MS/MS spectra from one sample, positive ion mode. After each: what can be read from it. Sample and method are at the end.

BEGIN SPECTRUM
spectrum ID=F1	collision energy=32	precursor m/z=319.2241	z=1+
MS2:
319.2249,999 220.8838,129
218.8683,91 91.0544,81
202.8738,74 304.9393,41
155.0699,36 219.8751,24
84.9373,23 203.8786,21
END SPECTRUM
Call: Ion formula C18H32NaO3+; adduct and structure open. Another ion of the same compound would help confirm this. Eluted at 901 s.

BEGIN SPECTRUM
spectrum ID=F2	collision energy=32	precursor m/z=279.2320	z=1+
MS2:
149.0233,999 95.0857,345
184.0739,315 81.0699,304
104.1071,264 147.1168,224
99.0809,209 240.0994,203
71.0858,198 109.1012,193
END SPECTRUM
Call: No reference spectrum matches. Formula: undetermined. Small ions: 147.1168 C11H15+, 109.1012 C8H13+, 99.0809 C6H11O+, 95.0857 C7H11+, 81.0699 C6H9+, 71.0858 C5H11+. Eluted at 901 s.

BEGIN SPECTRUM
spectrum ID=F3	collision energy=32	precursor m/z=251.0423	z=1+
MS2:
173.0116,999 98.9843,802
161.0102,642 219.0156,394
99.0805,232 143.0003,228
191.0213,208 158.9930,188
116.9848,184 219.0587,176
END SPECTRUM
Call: Likely metal adduct ion. (p = 0.53) The spectrum may be mixed. Eluted at 901 s.

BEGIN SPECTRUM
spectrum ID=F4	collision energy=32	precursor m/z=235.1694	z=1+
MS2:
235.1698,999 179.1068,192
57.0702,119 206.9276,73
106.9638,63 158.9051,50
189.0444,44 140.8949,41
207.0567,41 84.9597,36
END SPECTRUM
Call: Ion formula C15H23O2+; adduct and structure open. The spectrum may be mixed. Eluted at 902 s.

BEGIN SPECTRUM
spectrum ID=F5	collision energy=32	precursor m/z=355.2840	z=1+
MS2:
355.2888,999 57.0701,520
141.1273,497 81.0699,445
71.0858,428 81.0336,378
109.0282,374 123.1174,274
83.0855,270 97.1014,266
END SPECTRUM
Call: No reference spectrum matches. Formula: undetermined. Small ions: 141.1273 C9H17O+, 123.1174 C9H15+, 109.0282 C6H5O2+, 97.1014 C7H13+, 83.0855 C6H11+, 81.0699 C6H9+, 81.0336 C5H5O+, 71.0858 C5H11+, 57.0701 C4H9+. Eluted at 903 s.

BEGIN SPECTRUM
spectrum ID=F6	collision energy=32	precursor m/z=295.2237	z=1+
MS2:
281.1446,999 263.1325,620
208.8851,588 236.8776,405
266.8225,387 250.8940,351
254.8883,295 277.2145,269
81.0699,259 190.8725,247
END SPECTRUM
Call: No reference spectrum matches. Formula: undetermined. Small ions: 81.0699 C6H9+. The spectrum may be mixed. Eluted at 903 s.

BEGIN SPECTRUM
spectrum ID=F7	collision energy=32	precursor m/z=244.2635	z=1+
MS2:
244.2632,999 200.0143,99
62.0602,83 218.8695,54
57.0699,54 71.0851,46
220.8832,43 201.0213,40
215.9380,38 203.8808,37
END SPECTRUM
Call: Likely formula C15H33NO ([M+H]+, ion C15H34NO+). Eluted at 904 s.

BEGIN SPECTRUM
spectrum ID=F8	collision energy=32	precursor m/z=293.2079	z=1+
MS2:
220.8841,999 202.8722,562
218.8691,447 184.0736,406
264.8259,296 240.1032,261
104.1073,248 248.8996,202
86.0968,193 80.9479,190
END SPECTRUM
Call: Likely inorganic or metal-containing ion. A better scan would help confirm this. (p = 0.78) The spectrum may be mixed. Eluted at 904 s.

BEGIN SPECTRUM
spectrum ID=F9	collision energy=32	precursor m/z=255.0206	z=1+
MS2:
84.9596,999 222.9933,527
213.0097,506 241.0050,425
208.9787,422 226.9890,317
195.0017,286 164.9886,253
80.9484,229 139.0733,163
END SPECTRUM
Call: Reads as calcium adduct ion (CaC6H15O6S+). (p = 0.57) The spectrum may be mixed. Eluted at 905 s.

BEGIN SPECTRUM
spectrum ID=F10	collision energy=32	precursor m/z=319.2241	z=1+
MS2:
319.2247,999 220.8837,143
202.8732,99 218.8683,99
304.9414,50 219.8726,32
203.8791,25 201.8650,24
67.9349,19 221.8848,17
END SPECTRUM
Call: Ion formula C18H32NaO3+; adduct and structure open. Another ion of the same compound would help confirm this. Eluted at 905 s.

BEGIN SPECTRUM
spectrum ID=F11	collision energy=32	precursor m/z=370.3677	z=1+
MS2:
311.2944,999[C20H39O2+] 370.3667,508[C23H48NO2+ (precursor)]
END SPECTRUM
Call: Likely Choline stearate, CCCCCCCCCCCCCCCCCC(=O)OCC[N+](C)(C)C or a close isomer (C23H48NO2, [M]+). Class: Organonitrogen compounds. (p = 0.77). Eluted at 906 s.
Structure candidates for C23H48NO2 [M]+, most likely first: Choline stearate, CCCCCCCCCCCCCCCCCC(=O)OCC[N+](C)(C)C, p=0.77; something else, p=0.23

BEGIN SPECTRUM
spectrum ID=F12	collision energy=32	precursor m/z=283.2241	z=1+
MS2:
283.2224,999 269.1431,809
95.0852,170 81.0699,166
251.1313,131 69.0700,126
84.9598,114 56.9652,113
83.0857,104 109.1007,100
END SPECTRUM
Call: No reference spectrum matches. Formula: undetermined. Small ions: 83.0857 C6H11+, 81.0699 C6H9+, 69.0700 C5H9+. The spectrum may be mixed. Eluted at 906 s.

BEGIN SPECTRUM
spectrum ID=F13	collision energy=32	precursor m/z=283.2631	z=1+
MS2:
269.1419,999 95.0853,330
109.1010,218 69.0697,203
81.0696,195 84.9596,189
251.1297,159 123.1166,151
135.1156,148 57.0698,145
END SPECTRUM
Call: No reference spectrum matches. Formula: undetermined. Small ions: 123.1166 C9H15+, 109.1010 C8H13+, 95.0853 C7H11+, 81.0696 C6H9+, 69.0697 C5H9+, 57.0698 C4H9+. The spectrum may be mixed. Eluted at 906 s.

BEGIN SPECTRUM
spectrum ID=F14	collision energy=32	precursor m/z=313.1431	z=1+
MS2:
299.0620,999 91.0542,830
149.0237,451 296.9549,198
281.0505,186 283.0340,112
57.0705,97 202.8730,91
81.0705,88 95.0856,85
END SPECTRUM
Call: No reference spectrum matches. Formula: undetermined. Small ions: 95.0856 C7H11+, 91.0542 C7H7+. Commonly read as 91.0542 (benzyl or tropylium), though other structures fit. The spectrum may be mixed. Eluted at 906 s.

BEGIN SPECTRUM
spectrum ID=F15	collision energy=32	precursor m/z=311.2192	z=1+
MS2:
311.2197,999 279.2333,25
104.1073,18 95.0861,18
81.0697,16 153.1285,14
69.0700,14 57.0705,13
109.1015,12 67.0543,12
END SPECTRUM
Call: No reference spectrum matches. Formula: undetermined. Small ions: 109.1015 C8H13+, 104.1073 C5H14NO+, 95.0861 C7H11+, 81.0697 C6H9+, 69.0700 C5H9+, 67.0543 C5H7+. Commonly read as 104.1073 (choline), though other structures fit. Eluted at 908 s.

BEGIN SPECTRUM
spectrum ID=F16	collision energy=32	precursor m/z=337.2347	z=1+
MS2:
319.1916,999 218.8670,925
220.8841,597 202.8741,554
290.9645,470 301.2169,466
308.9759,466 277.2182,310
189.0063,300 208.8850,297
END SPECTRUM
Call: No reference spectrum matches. Formula: undetermined. The spectrum may be mixed. Eluted at 908 s.

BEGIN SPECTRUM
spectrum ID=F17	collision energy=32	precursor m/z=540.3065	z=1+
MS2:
104.1071,999[C5H14NO+] 481.2316,565[C23H39NaO7P+]
540.3107,267[C26H48NNaO7P+ (precursor)] 146.9821,154[C2H5NaO4P+]
86.0966,128[C5H12N+] 80.9482,75
134.1318,40 504.1335,38
END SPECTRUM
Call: Likely formula C26H48NO7P ([M+Na]+, ion C26H48NNaO7P+). Class: Glycerophospholipids. (p = 0.98). Eluted at 908 s.

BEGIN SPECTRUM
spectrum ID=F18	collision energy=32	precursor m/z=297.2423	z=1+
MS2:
283.0309,999 279.2312,876[C18H31O2+]
153.1275,734[C10H17O+] 183.1381,731[C11H19O2+]
281.0516,559 69.0699,470[C5H9+]
95.0858,459[C7H11+] 109.1013,379[C8H13+]
135.1167,379[C10H15+] 81.0699,367[C6H9+]
END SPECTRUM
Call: Ion formula C18H33O3+; adduct and structure open. (p = 1.00). Eluted at 908 s.

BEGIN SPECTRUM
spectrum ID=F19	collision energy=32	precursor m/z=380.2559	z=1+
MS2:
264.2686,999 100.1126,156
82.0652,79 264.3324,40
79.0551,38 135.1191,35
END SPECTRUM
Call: Ion formula C18H39NO5P+; adduct and structure open. A better scan would help confirm this. Some main peaks are unassigned, so the spectrum may be mixed. Eluted at 908 s.

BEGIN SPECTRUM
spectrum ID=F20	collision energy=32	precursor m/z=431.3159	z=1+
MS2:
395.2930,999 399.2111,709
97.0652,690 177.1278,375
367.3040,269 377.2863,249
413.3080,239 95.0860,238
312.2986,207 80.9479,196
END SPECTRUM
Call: Ion formula C27H43O4+; adduct and structure open. A better scan would help confirm this. Eluted at 909 s.

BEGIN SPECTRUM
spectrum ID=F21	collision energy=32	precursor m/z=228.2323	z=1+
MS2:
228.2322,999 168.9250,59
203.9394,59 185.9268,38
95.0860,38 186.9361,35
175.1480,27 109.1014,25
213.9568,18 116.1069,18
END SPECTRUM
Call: Ion formula C14H30NO+; adduct and structure open. A better scan would help confirm this. Eluted at 909 s.

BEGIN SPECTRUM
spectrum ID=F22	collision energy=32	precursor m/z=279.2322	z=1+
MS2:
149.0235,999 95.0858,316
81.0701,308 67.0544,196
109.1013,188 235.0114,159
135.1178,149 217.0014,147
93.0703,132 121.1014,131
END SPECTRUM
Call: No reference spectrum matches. Formula: undetermined. Small ions: 121.1014 C9H13+, 109.1013 C8H13+, 95.0858 C7H11+, 93.0703 C7H9+, 81.0701 C6H9+, 67.0544 C5H7+. The spectrum may be mixed. Eluted at 910 s.

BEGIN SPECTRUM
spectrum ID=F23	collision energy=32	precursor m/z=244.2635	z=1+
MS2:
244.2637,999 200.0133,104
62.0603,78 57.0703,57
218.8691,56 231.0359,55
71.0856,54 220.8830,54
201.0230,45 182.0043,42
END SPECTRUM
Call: Likely formula C15H33NO ([M+H]+, ion C15H34NO+). Eluted at 911 s.

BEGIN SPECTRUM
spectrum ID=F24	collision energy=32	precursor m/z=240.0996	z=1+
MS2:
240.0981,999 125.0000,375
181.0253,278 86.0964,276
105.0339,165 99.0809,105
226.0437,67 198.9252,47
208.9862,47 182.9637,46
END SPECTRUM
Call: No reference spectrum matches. Formula: undetermined. Neutral losses: C3H9N to 181.0253. Small ions: 99.0809 C6H11O+, 86.0964 C5H12N+. The spectrum may be mixed. Eluted at 911 s.

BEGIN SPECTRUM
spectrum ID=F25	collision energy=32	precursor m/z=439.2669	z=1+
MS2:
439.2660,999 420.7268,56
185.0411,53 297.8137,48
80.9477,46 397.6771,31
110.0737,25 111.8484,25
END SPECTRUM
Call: Ion formula probably C22H40NaO7+. A better scan would help confirm this. Eluted at 911 s.

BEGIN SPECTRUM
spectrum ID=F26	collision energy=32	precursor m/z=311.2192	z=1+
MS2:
311.2192,999[C16H32NaO4+ (precursor)] 57.0700,63[C4H9+]
69.0700,58[C5H9+] 83.0858,43[C6H11+]
81.0702,43[C6H9+] 97.1014,43[C7H13+]
71.0856,42[C5H11+] 95.0855,36[C7H11+]
55.0545,32[C4H7+] 293.1779,32
END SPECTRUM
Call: Ion formula probably C16H32NaO4+. A better scan would help confirm this. (p = 0.75). Eluted at 911 s.

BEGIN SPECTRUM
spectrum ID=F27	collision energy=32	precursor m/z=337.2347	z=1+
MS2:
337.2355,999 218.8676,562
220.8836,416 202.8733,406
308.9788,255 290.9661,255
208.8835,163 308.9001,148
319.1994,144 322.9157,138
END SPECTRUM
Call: Ion formula probably C18H34NaO4+. Another ion of the same compound would help confirm this. Some main peaks are unassigned, so the spectrum may be mixed. The spectrum may be mixed. Eluted at 911 s.

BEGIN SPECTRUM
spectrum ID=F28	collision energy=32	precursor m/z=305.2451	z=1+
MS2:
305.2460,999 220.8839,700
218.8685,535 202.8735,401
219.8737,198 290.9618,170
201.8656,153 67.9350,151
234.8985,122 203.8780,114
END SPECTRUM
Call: Ion formula C18H34NaO2+; adduct and structure open. Another ion of the same compound would help confirm this. Some main peaks are unassigned, so the spectrum may be mixed. The spectrum may be mixed. Eluted at 911 s.

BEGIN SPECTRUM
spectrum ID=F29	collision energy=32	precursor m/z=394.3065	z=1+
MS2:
132.0764,999[C4H10N3O2+] 80.9477,321
90.0547,304[C3H8NO2+] 386.2043,195
302.7979,183
END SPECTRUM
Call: Likely formula C22H39N3O3 ([M+H]+, ion C22H40N3O3+). (p = 0.80). Eluted at 912 s.

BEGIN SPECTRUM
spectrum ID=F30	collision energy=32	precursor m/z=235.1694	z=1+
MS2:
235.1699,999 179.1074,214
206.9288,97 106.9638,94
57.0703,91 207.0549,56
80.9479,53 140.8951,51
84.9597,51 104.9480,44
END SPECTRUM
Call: Ion formula C15H23O2+; adduct and structure open. The spectrum may be mixed. Eluted at 913 s.

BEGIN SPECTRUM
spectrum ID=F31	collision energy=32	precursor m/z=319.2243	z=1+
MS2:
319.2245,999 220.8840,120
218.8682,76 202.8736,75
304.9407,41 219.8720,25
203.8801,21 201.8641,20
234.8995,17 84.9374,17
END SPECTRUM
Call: Ion formula C18H32NaO3+; adduct and structure open. Another ion of the same compound would help confirm this. Eluted at 913 s.

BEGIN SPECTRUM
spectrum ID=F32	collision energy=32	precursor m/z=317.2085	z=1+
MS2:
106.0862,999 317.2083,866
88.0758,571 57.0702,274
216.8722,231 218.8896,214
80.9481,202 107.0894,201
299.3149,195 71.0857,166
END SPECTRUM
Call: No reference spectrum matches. Formula: undetermined. Small ions: 106.0862 C4H12NO2+, 88.0758 C4H10NO+, 71.0857 C5H11+, 57.0702 C4H9+. The spectrum may be mixed. Eluted at 914 s.

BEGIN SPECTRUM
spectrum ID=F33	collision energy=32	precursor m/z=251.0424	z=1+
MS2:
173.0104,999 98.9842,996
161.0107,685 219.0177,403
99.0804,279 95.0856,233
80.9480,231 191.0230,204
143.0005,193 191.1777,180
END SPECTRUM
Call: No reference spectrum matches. Formula: undetermined. Small ions: 99.0804 C6H11O+. The spectrum may be mixed. Eluted at 914 s.

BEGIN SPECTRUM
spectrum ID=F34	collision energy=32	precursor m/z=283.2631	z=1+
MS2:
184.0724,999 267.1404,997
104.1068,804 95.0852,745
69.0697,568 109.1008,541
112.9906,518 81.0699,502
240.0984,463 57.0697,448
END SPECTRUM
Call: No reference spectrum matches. Formula: undetermined. Small ions: 109.1008 C8H13+, 95.0852 C7H11+, 81.0699 C6H9+, 69.0697 C5H9+, 57.0697 C4H9+. The spectrum may be mixed. Eluted at 914 s.

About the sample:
Organism: Homo sapiens
Instrument: Thermo Q Exactive HF-X Orbitrap
This injection: run type: standard; material: NIST SRM 1950 blood plasma; chromatography: Reversed phase; Acquity UPLC HSS T3 C18 (100 x 2.1mm, 1.8um)
Study: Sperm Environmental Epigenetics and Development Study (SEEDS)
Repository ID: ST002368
